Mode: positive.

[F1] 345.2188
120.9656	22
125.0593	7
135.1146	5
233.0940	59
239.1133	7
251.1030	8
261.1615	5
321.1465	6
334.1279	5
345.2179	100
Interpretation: Best ion formula, uncertain: C16H35NaO4P+. A better scan would help confirm this. RT 468 s.

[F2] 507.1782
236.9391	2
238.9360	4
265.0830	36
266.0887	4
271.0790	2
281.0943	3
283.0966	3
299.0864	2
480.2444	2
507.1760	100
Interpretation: Best ion formula, uncertain: C30H28NaO6+. A better scan would help confirm this. (p = 0.84). RT 468 s.
Peaks:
507.1760 = C30H28NaO6+ precursor
299.0864 = C15H16NaO5+
283.0966 = C17H15O4+
265.0830 = C15H14NaO3+

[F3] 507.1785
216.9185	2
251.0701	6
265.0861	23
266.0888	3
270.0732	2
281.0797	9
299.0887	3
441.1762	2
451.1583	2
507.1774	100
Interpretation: Best ion formula, uncertain: C30H28NaO6+. A better scan would help confirm this. (p = 0.84). RT 469 s.
Peaks:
507.1774 = C30H28NaO6+ precursor
265.0861 = C17H13O3+
251.0701 = C16H11O3+

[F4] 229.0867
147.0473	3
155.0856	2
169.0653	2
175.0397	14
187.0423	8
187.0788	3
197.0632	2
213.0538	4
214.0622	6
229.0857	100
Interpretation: Ion C14H13O3+, likely [M+H]+ of C14H12O3; structure open. A better scan would help confirm this. (p = 0.80). RT 470 s.
Peaks:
229.0857 = C14H13O3+ precursor
213.0538 = C13H9O3+
175.0397 = C10H7O3+
169.0653 = C12H9O+
155.0856 = C12H11+
Possible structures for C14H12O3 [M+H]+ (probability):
Seselin, CC1(C)C=Cc2c(ccc3ccc(=O)oc23)O1, p=0.08
angenomalin, C=C(C)C1Cc2c(ccc3ccc(=O)oc23)O1, p=0.07
not listed, p=0.85

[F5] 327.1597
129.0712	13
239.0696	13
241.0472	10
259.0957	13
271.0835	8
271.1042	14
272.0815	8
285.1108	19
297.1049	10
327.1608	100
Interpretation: Neutral losses: C3H6 to 285.1108, C5H8 to 259.0957. RT 475 s.

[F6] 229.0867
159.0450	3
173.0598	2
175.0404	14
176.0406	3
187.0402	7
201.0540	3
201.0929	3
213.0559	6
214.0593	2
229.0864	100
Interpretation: Composition C14H13O3+; not identified further. A better scan would help confirm this. RT 476 s.

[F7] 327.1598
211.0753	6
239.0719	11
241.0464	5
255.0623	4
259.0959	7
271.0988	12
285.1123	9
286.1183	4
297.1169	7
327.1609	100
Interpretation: Best ion formula, uncertain: C20H23O4+. RT 477 s.

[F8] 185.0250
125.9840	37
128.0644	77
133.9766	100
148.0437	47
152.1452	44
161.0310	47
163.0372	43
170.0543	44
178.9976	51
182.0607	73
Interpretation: Not annotated. RT 478 s.

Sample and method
Organism or sample type: Citrus sinensis
Mass spectrometer: maXis 4G
Preparation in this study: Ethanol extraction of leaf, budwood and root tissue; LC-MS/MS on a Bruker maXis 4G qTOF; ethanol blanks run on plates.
Genotype: rootstock Swingle
Disease rating: 3
Material: Budwood
Extract: ethanol
Setting: orchard grove
Strain: Hamlin scion
Dataset: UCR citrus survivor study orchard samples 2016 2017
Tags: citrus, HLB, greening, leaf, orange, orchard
